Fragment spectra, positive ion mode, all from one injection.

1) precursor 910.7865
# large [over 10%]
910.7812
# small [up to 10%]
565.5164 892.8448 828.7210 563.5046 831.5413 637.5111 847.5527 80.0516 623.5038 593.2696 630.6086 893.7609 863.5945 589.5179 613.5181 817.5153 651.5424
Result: Composition C58H104NO6+; not identified further. Observed at 10.3 min.

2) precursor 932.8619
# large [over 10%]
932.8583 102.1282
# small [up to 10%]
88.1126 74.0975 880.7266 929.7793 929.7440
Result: Tentative composition C59H114NO6+. A better scan would help confirm this. Observed at 10.4 min.

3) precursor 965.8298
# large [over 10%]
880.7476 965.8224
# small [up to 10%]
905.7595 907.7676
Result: Tentative composition C61H109N2O6+. This ion alone may not settle the call. Observed at 10.4 min.
Peak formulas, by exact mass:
880.7476: C57H100O6+•
905.7595: C59H101O6+
965.8224: C61H109N2O6+ precursor

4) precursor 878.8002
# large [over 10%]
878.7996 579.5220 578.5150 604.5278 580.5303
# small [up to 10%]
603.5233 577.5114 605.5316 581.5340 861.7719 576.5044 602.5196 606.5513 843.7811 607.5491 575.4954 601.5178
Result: Precursor loses NH3 to 861.7719. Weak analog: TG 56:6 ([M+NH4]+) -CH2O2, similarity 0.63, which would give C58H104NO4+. Observed at 10.4 min.

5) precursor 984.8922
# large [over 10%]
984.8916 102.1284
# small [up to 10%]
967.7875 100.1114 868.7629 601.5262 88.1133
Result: Tentative composition C63H118NO6+. A better scan would help confirm this. Observed at 10.5 min.

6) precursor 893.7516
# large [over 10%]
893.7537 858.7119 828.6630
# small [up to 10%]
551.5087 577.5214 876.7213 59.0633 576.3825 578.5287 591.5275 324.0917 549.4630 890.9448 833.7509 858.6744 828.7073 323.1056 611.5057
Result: Composition C56H102NaO6+; not identified further. This ion alone may not settle the call. Observed at 10.6 min.

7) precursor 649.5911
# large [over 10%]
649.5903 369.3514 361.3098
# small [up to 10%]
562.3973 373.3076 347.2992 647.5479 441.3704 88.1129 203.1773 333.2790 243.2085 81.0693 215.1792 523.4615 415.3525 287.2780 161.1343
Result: Tentative composition C45H77O2+. This ion alone may not settle the call. Observed at 10.7 min.
Peak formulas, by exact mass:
81.0693: C6H9+
215.1792: C16H23+
333.2790: C22H37O2+
361.3098: C24H41O2+
369.3514: C27H45+
441.3704: C30H49O2+
649.5903: C45H77O2+ precursor

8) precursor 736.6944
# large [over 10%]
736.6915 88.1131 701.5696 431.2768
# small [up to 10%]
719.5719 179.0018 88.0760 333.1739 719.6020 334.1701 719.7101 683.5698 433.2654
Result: Tentative composition C50H90NO2+. Likely class: Steroids and steroid derivatives. A better scan would help confirm this. Observed at 10.7 min.

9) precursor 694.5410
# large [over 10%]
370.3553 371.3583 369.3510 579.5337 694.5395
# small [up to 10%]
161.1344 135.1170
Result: Tentative composition C37H77NO8P+. This ion alone may not settle the call. Observed at 10.8 min.

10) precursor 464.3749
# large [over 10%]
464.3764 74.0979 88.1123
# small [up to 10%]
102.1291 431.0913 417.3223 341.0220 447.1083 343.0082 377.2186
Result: Tentative composition C28H50NO4+. A better scan would help confirm this. Observed at 10.9 min.

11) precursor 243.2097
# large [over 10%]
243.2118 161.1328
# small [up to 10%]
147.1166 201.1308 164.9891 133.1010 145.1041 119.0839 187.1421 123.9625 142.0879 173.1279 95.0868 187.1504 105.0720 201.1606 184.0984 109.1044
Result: Composition C18H27+; not identified further. A better scan would help confirm this. Observed at 11.0 min.

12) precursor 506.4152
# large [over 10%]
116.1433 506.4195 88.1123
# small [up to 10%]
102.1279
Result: By mass alone: 116.1433 C7H18N+, 88.1123 C5H14N+. Tentative formulas, best first: C26H56N3O6+ 0.11. Observed at 11.0 min.

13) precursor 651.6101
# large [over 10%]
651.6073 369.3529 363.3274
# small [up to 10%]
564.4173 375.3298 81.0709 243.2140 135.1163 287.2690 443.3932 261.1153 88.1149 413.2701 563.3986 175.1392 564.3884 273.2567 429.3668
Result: By mass alone: 135.1163 C10H15+. Tentative formulas, best first: C45H79O2+ 0.31. Observed at 11.0 min.

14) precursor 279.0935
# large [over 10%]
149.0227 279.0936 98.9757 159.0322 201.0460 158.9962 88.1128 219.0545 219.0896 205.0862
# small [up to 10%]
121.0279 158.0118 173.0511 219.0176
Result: Composition C18H16OP+; not identified further. Some main peaks are unassigned, so the spectrum may be mixed. Observed at 11.1 min.

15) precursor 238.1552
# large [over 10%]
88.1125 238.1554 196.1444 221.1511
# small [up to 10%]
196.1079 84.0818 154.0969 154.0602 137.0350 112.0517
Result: Tentative composition C12H20N3O2+. This ion alone may not settle the call. Observed at 11.3 min.
Peak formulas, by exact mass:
88.1125: C5H14N+
154.0969: C7H12N3O+
196.1079: C9H14N3O2+
196.1444: C10H18N3O+
221.1511: C12H19N3O+•
238.1554: C12H20N3O2+ precursor

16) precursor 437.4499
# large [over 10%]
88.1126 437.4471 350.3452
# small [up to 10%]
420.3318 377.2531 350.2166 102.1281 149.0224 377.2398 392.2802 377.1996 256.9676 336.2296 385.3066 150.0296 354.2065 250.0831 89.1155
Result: By mass alone: 102.1281 C6H16N+, 88.1126 C5H14N+. Observed at 11.3 min.

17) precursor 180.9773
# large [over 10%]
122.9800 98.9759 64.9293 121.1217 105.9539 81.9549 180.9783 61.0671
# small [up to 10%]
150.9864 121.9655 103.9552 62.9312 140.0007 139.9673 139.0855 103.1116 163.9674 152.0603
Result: Reads as inorganic or metal-containing ion. Observed at 11.4 min.

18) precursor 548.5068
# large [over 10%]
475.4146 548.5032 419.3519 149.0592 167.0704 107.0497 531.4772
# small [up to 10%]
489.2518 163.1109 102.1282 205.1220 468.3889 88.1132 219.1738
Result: [M+NH4]+ of C35H62O3; probably Irganox 1076, CCCCCCCCCCCCCCCCCCOC(=O)CCc1cc(C(C)(C)C)c(O)c(C(C)(C)C)c1 or a near isomer. Observed at 12.1 min.
Peak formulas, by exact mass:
107.0497: C7H7O+
149.0592: C9H9O2+
163.1109: C11H15O+
167.0704: C9H11O3+
205.1220: C13H17O2+
419.3519: C27H47O3+
475.4146: C31H55O3+
531.4772: C35H63O3+
548.5032: C35H66NO3+ precursor
Chance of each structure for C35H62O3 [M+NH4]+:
Irganox 1076, CCCCCCCCCCCCCCCCCCOC(=O)CCc1cc(C(C)(C)C)c(O)c(C(C)(C)C)c1, p=0.41
something else, p=0.59

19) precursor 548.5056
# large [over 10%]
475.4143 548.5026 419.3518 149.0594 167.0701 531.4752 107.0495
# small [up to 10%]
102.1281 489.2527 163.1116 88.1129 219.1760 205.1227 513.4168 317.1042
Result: [M+NH4]+ of C35H62O3; probably Irganox 1076, CCCCCCCCCCCCCCCCCCOC(=O)CCc1cc(C(C)(C)C)c(O)c(C(C)(C)C)c1 or a near isomer. Likely class: Fatty Acyls. Observed at 12.4 min.
Peak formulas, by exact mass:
107.0495: C7H7O+
149.0594: C9H9O2+
163.1116: C11H15O+
167.0701: C9H11O3+
419.3518: C27H47O3+
475.4143: C31H55O3+
531.4752: C35H63O3+
548.5026: C35H66NO3+ precursor
Chance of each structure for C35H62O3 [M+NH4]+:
Irganox 1076, CCCCCCCCCCCCCCCCCCOC(=O)CCc1cc(C(C)(C)C)c(O)c(C(C)(C)C)c1, p=0.43
octadecyl 3-(2,3-ditert-butyl-4-hydroxyphenyl)propanoate, CCCCCCCCCCCCCCCCCCOC(=O)CCc1ccc(O)c(C(C)(C)C)c1C(C)(C)C, p=0.03
something else, p=0.54

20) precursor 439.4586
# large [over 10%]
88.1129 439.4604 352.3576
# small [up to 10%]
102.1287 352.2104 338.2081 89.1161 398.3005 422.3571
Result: By mass alone: 102.1287 C6H16N+, 88.1129 C5H14N+. Observed at 12.7 min.

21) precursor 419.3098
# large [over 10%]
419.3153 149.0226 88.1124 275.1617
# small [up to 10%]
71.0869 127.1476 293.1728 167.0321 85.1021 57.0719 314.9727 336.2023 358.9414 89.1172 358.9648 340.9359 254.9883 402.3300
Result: By mass alone: 127.1476 C9H19+, 88.1124 C5H14N+, 85.1021 C6H13+. Observed at 12.8 min.

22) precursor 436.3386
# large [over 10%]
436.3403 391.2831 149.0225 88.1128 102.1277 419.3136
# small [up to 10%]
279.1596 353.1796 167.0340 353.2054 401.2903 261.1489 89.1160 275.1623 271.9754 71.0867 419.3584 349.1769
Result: Precursor loses NH3 to 419.3136. By mass alone: 102.1277 C6H16N+, 88.1128 C5H14N+. Observed at 12.9 min.

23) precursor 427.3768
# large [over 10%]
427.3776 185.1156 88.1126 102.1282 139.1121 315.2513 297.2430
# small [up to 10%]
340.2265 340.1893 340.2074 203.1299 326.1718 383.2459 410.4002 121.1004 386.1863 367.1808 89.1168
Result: By mass alone: 139.1121 C9H15O+, 102.1282 C6H16N+, 88.1126 C5H14N+. Observed at 12.9 min.

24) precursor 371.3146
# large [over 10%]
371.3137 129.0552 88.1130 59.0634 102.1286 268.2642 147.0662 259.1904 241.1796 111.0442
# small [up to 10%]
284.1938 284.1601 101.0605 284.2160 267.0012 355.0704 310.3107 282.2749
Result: By mass alone: 129.0552 C6H9O3+, 102.1286 C6H16N+, 101.0605 C5H9O2+, 88.1130 C5H14N+. Observed at 13.3 min.

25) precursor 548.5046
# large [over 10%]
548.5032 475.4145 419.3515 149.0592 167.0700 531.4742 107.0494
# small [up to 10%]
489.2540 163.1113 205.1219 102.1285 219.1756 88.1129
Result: [M+NH4]+ of C35H62O3; probably Irganox 1076, CCCCCCCCCCCCCCCCCCOC(=O)CCc1cc(C(C)(C)C)c(O)c(C(C)(C)C)c1 or a near isomer. Likely class: Fatty Acyls. Observed at 13.4 min.
Peak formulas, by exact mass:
107.0494: C7H7O+
149.0592: C9H9O2+
163.1113: C11H15O+
167.0700: C9H11O3+
205.1219: C13H17O2+
419.3515: C27H47O3+
475.4145: C31H55O3+
531.4742: C35H63O3+
548.5032: C35H66NO3+ precursor
Chance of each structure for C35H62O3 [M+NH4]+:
Irganox 1076, CCCCCCCCCCCCCCCCCCOC(=O)CCc1cc(C(C)(C)C)c(O)c(C(C)(C)C)c1, p=0.43
octadecyl 3-(2,3-ditert-butyl-4-hydroxyphenyl)propanoate, CCCCCCCCCCCCCCCCCCOC(=O)CCc1ccc(O)c(C(C)(C)C)c1C(C)(C)C, p=0.03
something else, p=0.54

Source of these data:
Organism: Homo sapiens
Sample: material: plasma; clinical group: scleroderma, low risk of PAH; method: reversed-phase LC-MS, positive mode, QTOF; treatment: rest
Study: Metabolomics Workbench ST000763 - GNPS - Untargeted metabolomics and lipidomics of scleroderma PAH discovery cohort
